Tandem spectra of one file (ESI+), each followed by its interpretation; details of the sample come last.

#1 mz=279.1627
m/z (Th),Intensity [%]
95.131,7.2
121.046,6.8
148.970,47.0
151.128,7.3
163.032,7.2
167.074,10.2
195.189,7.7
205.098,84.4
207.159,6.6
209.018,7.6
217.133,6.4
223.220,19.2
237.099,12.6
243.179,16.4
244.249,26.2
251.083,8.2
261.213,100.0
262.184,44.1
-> The ion is C16H23O4+. This scan alone may not settle the call. Much of the strong signal is not assigned to this ion. tR 7.3 min.

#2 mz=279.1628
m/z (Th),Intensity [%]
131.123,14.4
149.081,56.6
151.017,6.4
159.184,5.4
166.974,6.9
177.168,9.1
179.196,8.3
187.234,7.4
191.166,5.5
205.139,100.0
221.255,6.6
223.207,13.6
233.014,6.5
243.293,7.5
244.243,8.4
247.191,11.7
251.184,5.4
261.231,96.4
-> Best ion formula, uncertain: C16H23O4+. This scan alone may not settle the call. Much of the strong signal is not assigned to this ion. tR 5.9 min.

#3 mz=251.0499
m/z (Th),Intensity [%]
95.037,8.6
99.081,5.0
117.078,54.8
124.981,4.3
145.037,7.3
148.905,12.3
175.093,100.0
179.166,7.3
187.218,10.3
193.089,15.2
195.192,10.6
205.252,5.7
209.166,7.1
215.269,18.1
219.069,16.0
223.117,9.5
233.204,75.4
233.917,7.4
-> Likely inorganic or metal-containing ion. This scan alone may not settle the call. Confidence 0.78. tR 0.5 min.

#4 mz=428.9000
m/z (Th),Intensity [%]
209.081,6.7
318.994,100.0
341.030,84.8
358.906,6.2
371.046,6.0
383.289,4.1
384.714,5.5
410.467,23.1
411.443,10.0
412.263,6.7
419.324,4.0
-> Likely siloxane background ion. This scan alone may not settle the call. Confidence 0.93. tR 4.7 min.

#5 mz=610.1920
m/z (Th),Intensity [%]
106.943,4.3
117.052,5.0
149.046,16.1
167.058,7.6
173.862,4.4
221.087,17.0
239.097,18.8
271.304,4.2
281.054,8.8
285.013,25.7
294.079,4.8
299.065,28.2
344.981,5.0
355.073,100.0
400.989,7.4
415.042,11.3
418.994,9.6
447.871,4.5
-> Likely siloxane background ion. Confidence 0.95. tR 2.7 min.

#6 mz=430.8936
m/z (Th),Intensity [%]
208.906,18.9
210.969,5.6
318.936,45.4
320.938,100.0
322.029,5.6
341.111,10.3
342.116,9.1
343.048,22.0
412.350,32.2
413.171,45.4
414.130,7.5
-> Likely inorganic or metal-containing ion. This scan alone may not settle the call. Confidence 0.78. tR 1.8 min.

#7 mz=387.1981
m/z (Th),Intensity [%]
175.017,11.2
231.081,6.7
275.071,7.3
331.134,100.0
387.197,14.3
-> Precursor loses C4H8 to 331.134. Ranked ion formulas (unconfirmed): C19H32O6P+ (95% of fragment height). tR 6.0 min.

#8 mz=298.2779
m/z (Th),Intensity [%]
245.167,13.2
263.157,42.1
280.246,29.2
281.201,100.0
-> The ion is C18H36NO2+. This scan alone may not settle the call. Much of the strong signal is not assigned to this ion. tR 5.4 min.

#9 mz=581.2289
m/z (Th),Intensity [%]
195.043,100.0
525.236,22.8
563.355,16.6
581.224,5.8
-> Not annotated. tR 5.5 min.

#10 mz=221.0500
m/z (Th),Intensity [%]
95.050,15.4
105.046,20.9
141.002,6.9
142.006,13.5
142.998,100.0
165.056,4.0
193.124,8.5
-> By mass alone: 105.046 C6H5N2+, 95.050 C6H7O+. tR 7.0 min.

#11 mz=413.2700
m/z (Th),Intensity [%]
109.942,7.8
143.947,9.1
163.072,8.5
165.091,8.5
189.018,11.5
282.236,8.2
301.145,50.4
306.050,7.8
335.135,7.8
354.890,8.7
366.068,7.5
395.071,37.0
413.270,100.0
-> [M+Na]+ of C24H38O4; a weak lead is Diisooctyl phthalate, CC(C)CCCCCOC(=O)c1ccccc1C(=O)OCCCCCC(C)C or something close to it. tR 2.6 min.

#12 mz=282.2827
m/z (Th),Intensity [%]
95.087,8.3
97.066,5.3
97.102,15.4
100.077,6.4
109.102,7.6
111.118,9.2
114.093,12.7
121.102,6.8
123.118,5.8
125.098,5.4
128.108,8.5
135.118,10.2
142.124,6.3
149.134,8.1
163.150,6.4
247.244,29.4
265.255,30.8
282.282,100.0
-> A weak lead: FA 18:1 amide, C18H35NO, [M+H]+. Confidence 0.50. tR 6.7 min.
Peaks:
  95.087: C7H11+
  97.066: C6H9O+
  97.102: C7H13+
  100.077: C5H10NO+
  109.102: C8H13+
  111.118: C8H15+
  114.093: C6H12NO+
  121.102: C9H13+
  123.118: C9H15+
  125.098: C8H13O+
  128.108: C7H14NO+
  135.118: C10H15+
  142.124: C8H16NO+
  149.134: C11H17+
  247.244: C18H31+ (loss of H2O + NH3)
  265.255: C18H33O+ (loss of NH3)
  282.282: C18H36NO+ (precursor)

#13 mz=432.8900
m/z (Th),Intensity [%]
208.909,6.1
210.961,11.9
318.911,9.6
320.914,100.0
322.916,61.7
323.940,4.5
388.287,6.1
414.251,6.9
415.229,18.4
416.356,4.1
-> Likely inorganic or metal-containing ion. This scan alone may not settle the call. Confidence 0.78. tR 4.0 min.

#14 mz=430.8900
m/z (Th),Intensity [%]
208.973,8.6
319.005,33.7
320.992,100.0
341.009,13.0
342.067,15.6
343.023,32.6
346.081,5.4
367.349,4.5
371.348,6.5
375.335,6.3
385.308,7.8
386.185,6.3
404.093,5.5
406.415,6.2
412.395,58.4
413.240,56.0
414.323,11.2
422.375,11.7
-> Likely inorganic or metal-containing ion. This scan alone may not settle the call. Confidence 0.76. tR 6.3 min.

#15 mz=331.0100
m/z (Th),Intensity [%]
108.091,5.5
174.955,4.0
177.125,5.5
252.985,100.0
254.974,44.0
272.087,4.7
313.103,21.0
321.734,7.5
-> Best ion formula, uncertain: C13H13Cl2N2O2S+. Confidence 0.53. tR 0.7 min.
Peaks:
  254.974: C10H5Cl2N2O2+ (loss of C3H8S)

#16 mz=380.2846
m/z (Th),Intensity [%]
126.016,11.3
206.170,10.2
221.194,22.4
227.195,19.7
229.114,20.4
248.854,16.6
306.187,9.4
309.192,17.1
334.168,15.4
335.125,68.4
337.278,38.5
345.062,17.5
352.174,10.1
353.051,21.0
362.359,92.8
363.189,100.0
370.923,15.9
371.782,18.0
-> Precursor loses HNCO to 337.278. tR 2.1 min.

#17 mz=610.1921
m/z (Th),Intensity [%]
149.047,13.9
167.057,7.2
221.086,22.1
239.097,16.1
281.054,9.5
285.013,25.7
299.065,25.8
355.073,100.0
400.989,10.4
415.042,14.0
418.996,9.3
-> Likely siloxane background ion. Confidence 0.95. tR 4.9 min.

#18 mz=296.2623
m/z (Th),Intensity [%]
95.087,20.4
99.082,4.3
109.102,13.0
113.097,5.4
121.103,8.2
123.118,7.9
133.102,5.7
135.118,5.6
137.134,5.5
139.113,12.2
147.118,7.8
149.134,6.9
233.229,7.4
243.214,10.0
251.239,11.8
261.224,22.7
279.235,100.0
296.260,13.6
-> Best ion formula, uncertain: C18H34NO2+. Confidence 0.80. tR 6.4 min.
Peaks:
  95.087: C7H11+
  99.082: C6H11O+
  109.102: C8H13+
  113.097: C7H13O+
  121.103: C9H13+
  123.118: C9H15+
  133.102: C10H13+
  135.118: C10H15+
  137.134: C10H17+
  139.113: C9H15O+
  147.118: C11H15+
  149.134: C11H17+
  233.229: C17H29+ (loss of CH5NO2)
  243.214: C18H27+ (loss of 2 H2O + NH3)
  251.239: C17H31O+ (loss of CH3NO)
  261.224: C18H29O+ (loss of H2O + NH3)
  279.235: C18H31O2+ (loss of NH3)
  296.260: C18H34NO2+ (precursor)

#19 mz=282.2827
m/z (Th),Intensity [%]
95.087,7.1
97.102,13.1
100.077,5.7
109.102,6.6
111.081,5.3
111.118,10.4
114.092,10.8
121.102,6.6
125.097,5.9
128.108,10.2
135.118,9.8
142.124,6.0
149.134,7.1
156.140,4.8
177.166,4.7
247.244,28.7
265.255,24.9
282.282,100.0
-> A weak lead: FA 18:1 amide, C18H35NO, [M+H]+. Confidence 0.53. tR 5.6 min.
Peaks:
  95.087: C7H11+
  97.102: C7H13+
  100.077: C5H10NO+
  109.102: C8H13+
  111.081: C7H11O+
  111.118: C8H15+
  114.092: C6H12NO+
  121.102: C9H13+
  125.097: C8H13O+
  128.108: C7H14NO+
  135.118: C10H15+
  142.124: C8H16NO+
  149.134: C11H17+
  156.140: C9H18NO+
  247.244: C18H31+ (loss of H2O + NH3)
  265.255: C18H33O+ (loss of NH3)
  282.282: C18H36NO+ (precursor)

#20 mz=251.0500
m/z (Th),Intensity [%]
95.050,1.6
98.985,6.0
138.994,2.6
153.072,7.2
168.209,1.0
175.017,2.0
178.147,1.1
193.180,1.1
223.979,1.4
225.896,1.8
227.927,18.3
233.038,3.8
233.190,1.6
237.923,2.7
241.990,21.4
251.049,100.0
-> Likely inorganic or metal-containing ion. Confidence 0.80. tR 2.0 min.

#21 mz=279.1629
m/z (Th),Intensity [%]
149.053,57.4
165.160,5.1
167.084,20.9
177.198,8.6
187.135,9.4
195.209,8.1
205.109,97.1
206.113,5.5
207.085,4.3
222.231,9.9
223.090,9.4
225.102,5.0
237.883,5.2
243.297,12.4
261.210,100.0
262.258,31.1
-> Best ion formula, uncertain: C16H23O4+. This scan alone may not settle the call. Much of the strong signal is not assigned to this ion. tR 4.6 min.

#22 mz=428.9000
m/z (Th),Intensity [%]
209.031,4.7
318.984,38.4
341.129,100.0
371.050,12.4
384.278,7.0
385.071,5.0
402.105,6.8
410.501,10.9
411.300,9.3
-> Likely siloxane background ion. This scan alone may not settle the call. Confidence 0.93. tR 2.9 min.

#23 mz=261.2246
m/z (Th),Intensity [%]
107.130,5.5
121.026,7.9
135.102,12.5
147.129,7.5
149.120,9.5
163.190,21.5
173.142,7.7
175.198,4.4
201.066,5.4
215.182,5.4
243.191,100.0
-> Best ion formula, uncertain: C18H29O+. This scan alone may not settle the call. Much of the strong signal is not assigned to this ion. tR 5.1 min.

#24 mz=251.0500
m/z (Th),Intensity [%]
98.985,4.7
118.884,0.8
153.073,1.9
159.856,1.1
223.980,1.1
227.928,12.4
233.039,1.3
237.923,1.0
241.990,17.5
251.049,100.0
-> Likely inorganic or metal-containing ion. Confidence 0.80. tR 3.1 min.

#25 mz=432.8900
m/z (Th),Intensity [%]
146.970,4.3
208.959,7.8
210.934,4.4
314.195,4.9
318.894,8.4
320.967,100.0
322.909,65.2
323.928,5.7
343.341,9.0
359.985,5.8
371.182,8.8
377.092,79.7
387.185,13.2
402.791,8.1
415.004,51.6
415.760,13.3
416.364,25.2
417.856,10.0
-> Likely inorganic or metal-containing ion. This scan alone may not settle the call. Confidence 0.78. tR 1.9 min.

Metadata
Source: Mus musculus
Acquired on: LTQ Orbitrap Velos
Preparation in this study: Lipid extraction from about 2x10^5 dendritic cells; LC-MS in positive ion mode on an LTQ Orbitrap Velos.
Material: dendritic cells
Method: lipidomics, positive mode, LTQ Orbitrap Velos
Time: 4 h
Treatment: West Nile virus wild type (WNV-NY)
Study: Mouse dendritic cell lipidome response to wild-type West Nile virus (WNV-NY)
